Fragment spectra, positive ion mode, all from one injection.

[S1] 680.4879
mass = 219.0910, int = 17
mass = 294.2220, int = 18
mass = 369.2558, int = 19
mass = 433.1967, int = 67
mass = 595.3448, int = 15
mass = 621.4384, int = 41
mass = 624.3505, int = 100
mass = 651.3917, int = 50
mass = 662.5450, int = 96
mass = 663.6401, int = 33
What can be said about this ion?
Ion formula probably C42H67NO4P+. This ion alone may not settle the call. Much of the strong signal is not assigned to this ion. Retention time: 63.4 min.

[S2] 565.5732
mass = 281.2987, int = 28, id = C18H37N2+
mass = 282.2827, int = 100, id = C18H36NO+
mass = 299.3094, int = 58, id = C18H39N2O+
mass = 309.3300, int = 28, id = C20H41N2+
mass = 310.3142, int = 100, id = C20H40NO+
mass = 327.3409, int = 55, id = C20H43N2O+
mass = 565.5723, int = 6, id = precursor
What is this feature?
[M+H]+ of C36H72N2O2; probably N-[2-(hexadecanoylamino)ethyl]octadecanamide, CCCCCCCCCCCCCCCCCC(=O)NCCNC(=O)CCCCCCCCCCCCCCC or a near isomer. Likely class: Fatty Acyls. Confidence 0.73. Retention time: 63.6 min.
Chance of each structure for C36H72N2O2 [M+H]+: N-[2-(hexadecanoylamino)ethyl]octadecanamide, CCCCCCCCCCCCCCCCCC(=O)NCCNC(=O)CCCCCCCCCCCCCCC 0.73; not listed 0.27

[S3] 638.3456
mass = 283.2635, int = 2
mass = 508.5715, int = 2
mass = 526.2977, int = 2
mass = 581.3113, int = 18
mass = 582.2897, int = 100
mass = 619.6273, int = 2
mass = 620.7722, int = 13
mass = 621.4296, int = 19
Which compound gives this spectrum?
Losses from the precursor: C4H8 to 582.2897. Ranked ion formulas (unconfirmed): C29H52NO14+ 0.09. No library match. Retention time: 63.7 min.

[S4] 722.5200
mass = 184.0173, int = 100, id = C7H7NO3P+
mass = 185.0433, int = 22
mass = 186.0389, int = 15
mass = 309.3107, int = 18
mass = 359.2555, int = 10
mass = 362.3680, int = 8
mass = 364.2832, int = 40
mass = 663.4688, int = 33
mass = 704.6321, int = 19
mass = 705.5614, int = 23
Which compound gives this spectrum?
Composition C41H73NO7P+; not identified further. Likely class: Glycerophospholipids. A better scan would help confirm this. Confidence 0.97. Retention time: 63.8 min.

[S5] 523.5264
mass = 95.0867, int = 4
mass = 253.2669, int = 3
mass = 254.2509, int = 21, id = C16H32NO+
mass = 267.2827, int = 15, id = C17H35N2+
mass = 268.2666, int = 98, id = C17H34NO+
mass = 281.2987, int = 14, id = C18H37N2+
mass = 282.2825, int = 100, id = C18H36NO+
mass = 285.2932, int = 13, id = C17H37N2O+
mass = 296.2981, int = 21, id = C19H38NO+
mass = 299.3092, int = 13, id = C18H39N2O+
What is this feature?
Ion C33H67N2O2+, likely [M+H]+ of C33H66N2O2; structure open. Likely class: Fatty Acyls. A better scan would help confirm this. Confidence 0.88. Retention time: 64.0 min.
Chance of each structure for C33H66N2O2 [M+H]+: N-[(hexadecanoylamino)methyl]hexadecanamide, CCCCCCCCCCCCCCCC(=O)NCNC(=O)CCCCCCCCCCCCCCC 0.09; CCCCCCCCCCCCCCCC(=O)NCCNC(=O)CCCCCCCCCCCCCC (in silico) 0.06; N-[3-(pentadecanoylamino)propyl]pentadecanamide, CCCCCCCCCCCCCCC(=O)NCCCNC(=O)CCCCCCCCCCCCCC 0.03; not listed 0.82

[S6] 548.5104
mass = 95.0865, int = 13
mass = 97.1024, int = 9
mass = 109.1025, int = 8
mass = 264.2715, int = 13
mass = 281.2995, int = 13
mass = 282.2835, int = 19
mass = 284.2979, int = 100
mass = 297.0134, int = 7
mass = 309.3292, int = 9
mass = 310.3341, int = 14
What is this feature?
Fragments with one fitting formula: 97.1024 C7H13+. Formula: undetermined. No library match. Retention time: 64.1 min.

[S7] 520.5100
mass = 256.2647, int = 5, id = C16H34NO+
mass = 264.2354, int = 100, id = C17H30NO+
mass = 264.8389, int = 6
mass = 282.2541, int = 12
mass = 490.5316, int = 15
mass = 502.4977, int = 87, id = C34H64NO+ loss of H2O
mass = 503.4475, int = 3
Best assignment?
Composition C34H66NO2+; not identified further. Likely class: Sphingolipids. A better scan would help confirm this. Confidence 0.98. Retention time: 64.4 min.

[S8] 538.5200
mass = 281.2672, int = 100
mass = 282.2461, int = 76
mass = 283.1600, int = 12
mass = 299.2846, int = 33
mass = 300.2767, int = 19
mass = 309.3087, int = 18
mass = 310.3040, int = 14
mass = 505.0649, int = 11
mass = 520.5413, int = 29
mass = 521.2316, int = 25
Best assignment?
Ion formula probably C34H68NO3+. A better scan would help confirm this. Much of the strong signal is not assigned to this ion. Retention time: 64.5 min.

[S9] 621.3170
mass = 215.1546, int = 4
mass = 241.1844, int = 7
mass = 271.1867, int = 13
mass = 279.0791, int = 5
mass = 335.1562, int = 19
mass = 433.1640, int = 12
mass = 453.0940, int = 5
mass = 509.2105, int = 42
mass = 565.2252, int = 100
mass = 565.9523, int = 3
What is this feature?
Composition C33H51O7P2+; not identified further. A better scan would help confirm this. Much of the strong signal is not assigned to this ion. Retention time: 64.5 min.

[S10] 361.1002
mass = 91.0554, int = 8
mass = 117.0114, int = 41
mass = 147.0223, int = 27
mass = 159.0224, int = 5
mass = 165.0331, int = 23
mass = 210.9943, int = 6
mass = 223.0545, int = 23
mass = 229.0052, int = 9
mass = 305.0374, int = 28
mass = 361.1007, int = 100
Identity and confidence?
Reads as calcium adduct ion (CaC17H21O6+). Confidence 0.58. Retention time: 65.3 min.

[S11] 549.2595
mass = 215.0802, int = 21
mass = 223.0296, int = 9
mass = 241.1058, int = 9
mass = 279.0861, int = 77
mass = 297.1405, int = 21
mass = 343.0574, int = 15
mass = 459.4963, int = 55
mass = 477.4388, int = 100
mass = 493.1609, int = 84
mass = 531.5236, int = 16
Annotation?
Ion formula probably C29H43O6P2+. A better scan would help confirm this. Much of the strong signal is not assigned to this ion. Retention time: 65.4 min.

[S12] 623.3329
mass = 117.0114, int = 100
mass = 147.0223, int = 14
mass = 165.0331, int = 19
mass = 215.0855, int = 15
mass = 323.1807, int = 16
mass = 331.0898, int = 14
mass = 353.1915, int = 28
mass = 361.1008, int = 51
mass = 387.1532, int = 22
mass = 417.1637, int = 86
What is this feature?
Ranked ion formulas (unconfirmed): C33H53O7P2+ 0.12. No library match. Retention time: 65.6 min.

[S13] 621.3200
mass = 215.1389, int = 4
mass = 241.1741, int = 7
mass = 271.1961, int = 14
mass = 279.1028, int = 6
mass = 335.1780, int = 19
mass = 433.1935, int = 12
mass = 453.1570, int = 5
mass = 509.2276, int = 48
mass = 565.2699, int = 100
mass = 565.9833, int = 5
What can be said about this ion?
Composition C33H51O7P2+; not identified further. A better scan would help confirm this. Retention time: 65.6 min.

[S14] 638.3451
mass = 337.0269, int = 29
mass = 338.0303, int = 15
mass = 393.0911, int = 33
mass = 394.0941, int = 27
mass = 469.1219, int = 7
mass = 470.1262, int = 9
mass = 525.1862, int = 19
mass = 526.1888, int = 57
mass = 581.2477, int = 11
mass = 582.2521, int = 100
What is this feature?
Ion formula probably C33H54NO7P2+. This ion alone may not settle the call. Much of the strong signal is not assigned to this ion. Retention time: 65.9 min.

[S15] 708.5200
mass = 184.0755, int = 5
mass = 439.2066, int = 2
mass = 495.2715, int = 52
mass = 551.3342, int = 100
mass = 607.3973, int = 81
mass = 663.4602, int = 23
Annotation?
Losses from the precursor: C2H7N to 663.4602. Ranked ion formulas (unconfirmed): C37H75NO9P+ 0.19. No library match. Retention time: 66.1 min.

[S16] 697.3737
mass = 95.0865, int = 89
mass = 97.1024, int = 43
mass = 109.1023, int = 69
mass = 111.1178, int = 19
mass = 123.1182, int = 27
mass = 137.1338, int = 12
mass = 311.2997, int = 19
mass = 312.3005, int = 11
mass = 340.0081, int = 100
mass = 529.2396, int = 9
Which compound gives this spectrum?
Fragments with one fitting formula: 111.1178 C8H15+, 97.1024 C7H13+. Formula: undetermined. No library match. Retention time: 66.4 min.

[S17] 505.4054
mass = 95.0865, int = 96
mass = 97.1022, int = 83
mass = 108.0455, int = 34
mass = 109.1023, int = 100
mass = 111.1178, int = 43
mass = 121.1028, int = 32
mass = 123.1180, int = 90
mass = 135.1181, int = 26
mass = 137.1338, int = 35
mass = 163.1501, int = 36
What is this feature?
Fragments with one fitting formula: 111.1178 C8H15+, 97.1022 C7H13+. Ranked ion formulas (unconfirmed): C35H53O2+ 0.33; C30H53N2O4+ 0.10. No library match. Retention time: 66.5 min.

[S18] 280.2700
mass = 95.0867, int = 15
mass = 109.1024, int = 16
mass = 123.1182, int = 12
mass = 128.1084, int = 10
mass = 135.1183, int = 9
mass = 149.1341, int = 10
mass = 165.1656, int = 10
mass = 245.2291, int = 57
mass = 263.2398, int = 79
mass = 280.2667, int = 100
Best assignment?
Formula: undetermined. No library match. Retention time: 66.7 min.

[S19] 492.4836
mass = 95.0866, int = 3
mass = 97.1023, int = 4
mass = 111.1181, int = 2
mass = 135.1181, int = 3
mass = 149.1340, int = 3
mass = 228.2346, int = 100, id = C14H30NO+
mass = 247.2446, int = 9, id = C18H31+
mass = 264.2717, int = 2
mass = 265.2556, int = 12, id = C18H33O+
mass = 282.2822, int = 37, id = C18H36NO+
Best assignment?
Ion C32H62NO2+, likely [M+H]+ of C32H61NO2; structure open. Likely class: Fatty Acyls. Confidence 0.80. Retention time: 66.8 min.
Chance of each structure for C32H61NO2 [M+H]+: CCCCCCCCC=CCCCCCCCC(=O)NC(=O)CCCCCCCCCCCCC (in silico) 0.20; not listed 0.80

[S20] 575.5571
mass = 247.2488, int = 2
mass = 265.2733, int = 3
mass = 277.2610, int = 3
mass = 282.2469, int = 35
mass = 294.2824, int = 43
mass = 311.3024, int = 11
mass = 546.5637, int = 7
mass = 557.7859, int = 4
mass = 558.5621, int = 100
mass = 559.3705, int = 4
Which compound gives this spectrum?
Ion formula probably C37H71N2O2+. Much of the strong signal is not assigned to this ion. Retention time: 66.9 min.

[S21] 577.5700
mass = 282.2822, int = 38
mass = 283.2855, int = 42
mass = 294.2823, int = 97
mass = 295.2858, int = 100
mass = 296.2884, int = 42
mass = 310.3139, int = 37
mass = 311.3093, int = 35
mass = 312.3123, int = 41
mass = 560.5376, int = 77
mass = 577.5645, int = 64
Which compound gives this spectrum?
Formula: undetermined. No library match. Retention time: 67.1 min.

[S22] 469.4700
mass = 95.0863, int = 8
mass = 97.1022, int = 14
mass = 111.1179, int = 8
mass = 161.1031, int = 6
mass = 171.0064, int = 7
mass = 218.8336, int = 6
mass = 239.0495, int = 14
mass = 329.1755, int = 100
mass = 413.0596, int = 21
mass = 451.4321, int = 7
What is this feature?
Fragments with one fitting formula: 111.1179 C8H15+, 97.1022 C7H13+. Formula: undetermined. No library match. Retention time: 67.8 min.

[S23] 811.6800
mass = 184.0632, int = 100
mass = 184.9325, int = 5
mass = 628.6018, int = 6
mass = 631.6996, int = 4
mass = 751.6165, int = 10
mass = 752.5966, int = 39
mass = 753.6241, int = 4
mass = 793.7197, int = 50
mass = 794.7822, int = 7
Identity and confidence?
Ion formula probably C47H92N2O6P+. Retention time: 67.8 min.

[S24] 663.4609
mass = 383.1448, int = 5, id = C22H24O4P+
mass = 439.2077, int = 33, id = C26H32O4P+
mass = 495.2714, int = 100, id = C30H40O4P+
mass = 551.3339, int = 27, id = C34H48O4P+
mass = 607.3973, int = 3
What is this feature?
[M+H]+ of C42H63O4P; probably Tris(2,4-di-tert-butylphenyl)phosphate, CC(C)(C)c1ccc(OP(=O)(Oc2ccc(C(C)(C)C)cc2C(C)(C)C)Oc2ccc(C(C)(C)C)cc2C(C)(C)C)c(C(C)(C)C)c1 or a near isomer. Confidence 0.85. Retention time: 67.9 min.
Chance of each structure for C42H63O4P [M+H]+: Tris(2,4-di-tert-butylphenyl)phosphate, CC(C)(C)c1ccc(OP(=O)(Oc2ccc(C(C)(C)C)cc2C(C)(C)C)Oc2ccc(C(C)(C)C)cc2C(C)(C)C)c(C(C)(C)C)c1 0.38; tris(3,5-ditert-butylphenyl) phosphate, CC(C)(C)c1cc(OP(=O)(Oc2cc(C(C)(C)C)cc(C(C)(C)C)c2)Oc2cc(C(C)(C)C)cc(C(C)(C)C)c2)cc(C(C)(C)C)c1 0.04; not listed 0.58

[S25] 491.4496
mass = 95.0866, int = 100, id = C7H11+
mass = 97.1022, int = 77, id = C7H13+
mass = 109.1025, int = 98, id = C8H13+
mass = 111.1184, int = 27, id = C8H15+
mass = 123.1179, int = 45, id = C9H15+
mass = 137.1333, int = 26, id = C10H17+
mass = 149.1340, int = 23, id = C11H17+
mass = 151.1489, int = 25, id = C11H19+
mass = 248.9281, int = 22
mass = 441.4509, int = 26
Annotation?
Ion formula probably C32H59O3+. This ion alone may not settle the call. Confidence 0.69. Retention time: 68.0 min.

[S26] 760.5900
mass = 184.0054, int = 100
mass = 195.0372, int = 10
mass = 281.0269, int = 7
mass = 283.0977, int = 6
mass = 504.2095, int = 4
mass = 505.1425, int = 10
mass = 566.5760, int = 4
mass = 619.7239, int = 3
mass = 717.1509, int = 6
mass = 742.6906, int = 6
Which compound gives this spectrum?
Ion formula probably C42H83NO8P+. Much of the strong signal is not assigned to this ion. Retention time: 68.3 min.

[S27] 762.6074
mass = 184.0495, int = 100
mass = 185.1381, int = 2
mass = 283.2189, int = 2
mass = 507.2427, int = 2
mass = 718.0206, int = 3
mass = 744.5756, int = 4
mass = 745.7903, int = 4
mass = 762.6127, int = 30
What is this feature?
Ion formula probably C42H85NO8P+. Confidence 0.51. Retention time: 68.4 min.

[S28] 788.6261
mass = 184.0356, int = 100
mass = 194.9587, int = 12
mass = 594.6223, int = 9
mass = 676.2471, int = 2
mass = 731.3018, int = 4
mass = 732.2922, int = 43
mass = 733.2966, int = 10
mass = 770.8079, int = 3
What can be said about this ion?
Ion formula probably C44H87NO8P+. A better scan would help confirm this. Retention time: 68.7 min.

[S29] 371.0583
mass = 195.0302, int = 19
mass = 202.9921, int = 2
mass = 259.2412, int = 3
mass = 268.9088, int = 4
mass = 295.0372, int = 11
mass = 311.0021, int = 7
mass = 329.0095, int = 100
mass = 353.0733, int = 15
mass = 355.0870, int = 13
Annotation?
Losses from the precursor: C3H6 to 329.0095. Ranked ion formulas (unconfirmed): C14H15N2O8S+ 0.14. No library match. Retention time: 69.0 min.

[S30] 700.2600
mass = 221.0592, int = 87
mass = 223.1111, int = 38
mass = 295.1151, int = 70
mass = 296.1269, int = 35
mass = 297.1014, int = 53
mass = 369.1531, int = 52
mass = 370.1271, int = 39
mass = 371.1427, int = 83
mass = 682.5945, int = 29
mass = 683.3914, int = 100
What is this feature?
Likely siloxane background ion. A better scan would help confirm this. Confidence 0.93. Retention time: 69.1 min.

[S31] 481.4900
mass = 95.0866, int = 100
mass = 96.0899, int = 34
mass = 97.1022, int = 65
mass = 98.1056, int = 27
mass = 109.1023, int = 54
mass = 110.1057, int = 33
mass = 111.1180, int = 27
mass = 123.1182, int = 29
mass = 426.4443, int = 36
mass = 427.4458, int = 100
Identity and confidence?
Fragments with one fitting formula: 111.1180 C8H15+, 97.1022 C7H13+. Formula: undetermined. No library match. Retention time: 69.7 min.

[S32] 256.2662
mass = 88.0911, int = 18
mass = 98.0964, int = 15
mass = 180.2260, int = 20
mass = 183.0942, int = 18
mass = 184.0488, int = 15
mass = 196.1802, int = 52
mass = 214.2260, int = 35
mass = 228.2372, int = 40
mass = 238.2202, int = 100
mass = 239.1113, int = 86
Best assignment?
Ion formula probably C16H34NO+. A better scan would help confirm this. Much of the strong signal is not assigned to this ion. Retention time: 69.9 min.

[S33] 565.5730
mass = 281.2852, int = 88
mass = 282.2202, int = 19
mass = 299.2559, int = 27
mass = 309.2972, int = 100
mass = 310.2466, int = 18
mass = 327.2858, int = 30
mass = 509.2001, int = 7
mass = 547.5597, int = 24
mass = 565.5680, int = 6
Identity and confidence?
Composition C36H73N2O2+; not identified further. A better scan would help confirm this. Much of the strong signal is not assigned to this ion. Retention time: 70.0 min.

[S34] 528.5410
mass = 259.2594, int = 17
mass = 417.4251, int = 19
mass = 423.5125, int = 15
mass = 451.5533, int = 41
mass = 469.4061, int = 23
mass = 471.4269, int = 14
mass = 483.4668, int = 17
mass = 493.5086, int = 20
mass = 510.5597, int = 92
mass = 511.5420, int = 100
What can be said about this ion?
Ion formula probably C33H70NO3+. This ion alone may not settle the call. Retention time: 70.2 min.

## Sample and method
Source: Mus musculus
Mass spectrometer: LTQ Orbitrap Velos
Preparation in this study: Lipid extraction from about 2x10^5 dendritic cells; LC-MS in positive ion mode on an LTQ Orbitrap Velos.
Sample: material: dendritic cells; method: lipidomics, positive mode, LTQ Orbitrap Velos; treatment: West Nile virus wild type (WNV-NY); time: 4 h
Study: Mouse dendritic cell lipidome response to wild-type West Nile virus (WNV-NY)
